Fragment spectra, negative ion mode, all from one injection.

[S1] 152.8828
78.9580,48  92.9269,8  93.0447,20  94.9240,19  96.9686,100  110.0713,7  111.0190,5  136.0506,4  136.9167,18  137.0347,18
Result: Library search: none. Formula: undetermined. Elutes at 31 s. Collision energy 40.

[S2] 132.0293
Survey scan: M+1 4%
71.0127,40[C3H3O2- loss of CH3NO2]  72.9920,8[C2HO3- loss of C2H5NO]  78.9576,3  88.0393,27[C3H6NO2- loss of CO2]  89.0233,6[C3H5O3- loss of HNCO]  96.9685,11  115.0025,100[C4H3O4- loss of NH3]  116.0058,4  132.0293,14[C4H6NO4- (precursor)]
Result: Tentatively Aspartic acid, NC(CC(=O)O)C(=O)O or a related isomer (C4H7NO4, [M-H]-). Elutes at 32 s. Collision energy 40.
Structure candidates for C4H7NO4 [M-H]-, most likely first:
- 48% Aspartic acid, NC(CC(=O)O)C(=O)O
- 9% 4-amino-2-hydroxy-4-oxobutanoic acid, NC(=O)CC(O)C(=O)O
- 43% not listed

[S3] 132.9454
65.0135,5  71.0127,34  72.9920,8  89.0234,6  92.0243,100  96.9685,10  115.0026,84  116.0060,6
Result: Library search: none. Formula: undetermined. The spectrum may be mixed. Elutes at 32 s. Collision energy 40.

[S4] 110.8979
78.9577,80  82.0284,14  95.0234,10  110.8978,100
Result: Reads as inorganic or metal-containing ion. A better scan would help confirm this. Elutes at 31 s. Collision energy 40.

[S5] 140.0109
78.9579,100[O3P- loss of C2H7NO]  83.9241,4  95.9324,5  112.9224,29  132.0641,6
Result: Likely formula C2H8NO4P ([M-H]-, ion C2H7NO4P-). Class: Organic phosphoric acids and derivatives. Elutes at 31 s. Collision energy 40.
Structure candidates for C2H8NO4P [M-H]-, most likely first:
- 31% Ethanolamine phosphate, NCCOP(=O)(O)O
- 5% [methoxy(methyl)amino]phosphonic acid, CON(C)P(=O)(O)O
- 64% not listed

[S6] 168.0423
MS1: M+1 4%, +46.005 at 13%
78.9579,100[O3P- loss of C4H11NO]  168.0416,6[C4H11NO4P- (precursor)]
Result: Tentatively Demanyl phosphate, CN(C)CCOP(=O)(O)O (C4H12NO4P, [M-H]-). Class: Organic phosphoric acids and derivatives. Elutes at 32 s. Collision energy 40.
Structure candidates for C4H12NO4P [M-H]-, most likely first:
- 67% Demanyl phosphate, CN(C)CCOP(=O)(O)O
- 33% not listed

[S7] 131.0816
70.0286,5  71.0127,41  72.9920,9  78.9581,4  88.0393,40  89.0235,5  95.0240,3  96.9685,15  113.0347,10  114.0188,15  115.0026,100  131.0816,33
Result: Likely formula C5H12N2O2 ([M-H]-, ion C5H11N2O2-). Some main peaks are unassigned, so the spectrum may be mixed. The spectrum may be mixed. Elutes at 31 s. Collision energy 40.

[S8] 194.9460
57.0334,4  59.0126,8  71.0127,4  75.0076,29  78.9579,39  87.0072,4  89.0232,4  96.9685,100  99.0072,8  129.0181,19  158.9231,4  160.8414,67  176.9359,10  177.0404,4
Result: Reads as salt cluster ion (C2H5O6PK-). Elutes at 31 s. Collision energy 40.

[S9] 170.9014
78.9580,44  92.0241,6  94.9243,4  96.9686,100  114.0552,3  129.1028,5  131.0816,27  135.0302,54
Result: Reads as inorganic or metal-containing ion. Elutes at 31 s. Collision energy 40.

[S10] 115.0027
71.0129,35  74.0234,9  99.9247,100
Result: Likely formula C4H4O4 ([M-H]-, ion C4H3O4-). Some main peaks are unassigned, so the spectrum may be mixed. Elutes at 31 s. Collision energy 40.

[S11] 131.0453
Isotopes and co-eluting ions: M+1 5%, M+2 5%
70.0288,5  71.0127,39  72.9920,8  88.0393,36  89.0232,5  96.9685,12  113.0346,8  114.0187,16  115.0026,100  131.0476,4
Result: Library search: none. Formula: undetermined. Precursor loses NH3 to 114.0187, HNCO to 88.0393. Elutes at 32 s. Collision energy 40.

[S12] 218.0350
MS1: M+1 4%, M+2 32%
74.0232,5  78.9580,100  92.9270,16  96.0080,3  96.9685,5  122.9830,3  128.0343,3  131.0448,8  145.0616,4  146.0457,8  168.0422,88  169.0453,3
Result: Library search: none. Candidate ion formulas, none certain: C5H14ClNO4P-, score 0.40. Elutes at 32 s. Collision energy 40.

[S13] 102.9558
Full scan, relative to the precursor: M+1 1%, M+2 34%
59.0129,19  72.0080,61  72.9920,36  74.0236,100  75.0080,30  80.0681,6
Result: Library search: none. Formula: undetermined. Elutes at 31 s. Collision energy 40.

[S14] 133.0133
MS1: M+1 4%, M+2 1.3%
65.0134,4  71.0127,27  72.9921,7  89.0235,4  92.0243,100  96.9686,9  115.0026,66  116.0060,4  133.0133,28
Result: Composition C4H5O5-; not identified further. Elutes at 32 s. Collision energy 40.

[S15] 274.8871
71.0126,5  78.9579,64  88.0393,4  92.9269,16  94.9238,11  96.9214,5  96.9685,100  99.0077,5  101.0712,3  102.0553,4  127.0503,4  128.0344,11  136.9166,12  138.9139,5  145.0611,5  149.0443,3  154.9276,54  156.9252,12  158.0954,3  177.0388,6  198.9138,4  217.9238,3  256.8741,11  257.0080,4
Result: Reads as inorganic or metal-containing ion. The spectrum may be mixed. Elutes at 31 s. Collision energy 40.

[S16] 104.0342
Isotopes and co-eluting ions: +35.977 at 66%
59.0127,21[C2H3O2- loss of CH3NO]  72.0080,55[C2H2NO2- loss of CH4O]  72.9922,41[C2HO3- loss of CH5N]  74.0236,100[C2H4NO2- loss of CH2O]  75.0077,39[C2H3O3- loss of CH3N]  104.0343,52[C3H6NO3- (precursor)]
Result: Likely formula C3H7NO3 ([M-H]-, ion C3H6NO3-). Elutes at 31 s. Collision energy 40.
Structure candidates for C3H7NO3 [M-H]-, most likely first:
- 33% SERINE, NC(CO)C(=O)O
- 13% 2,3-dihydroxypropanamide, NC(=O)C(O)CO
- 54% not listed

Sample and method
Organism or sample type: Homo sapiens
MS platform: Thermo Orbitrap Exploris 120
This injection: method: negative ion mode, C18; material: whole blood; chromatography: Reversed phase; ACQUITY UPLC BEH C18 (100 x 2.1mm,1.7um)
Data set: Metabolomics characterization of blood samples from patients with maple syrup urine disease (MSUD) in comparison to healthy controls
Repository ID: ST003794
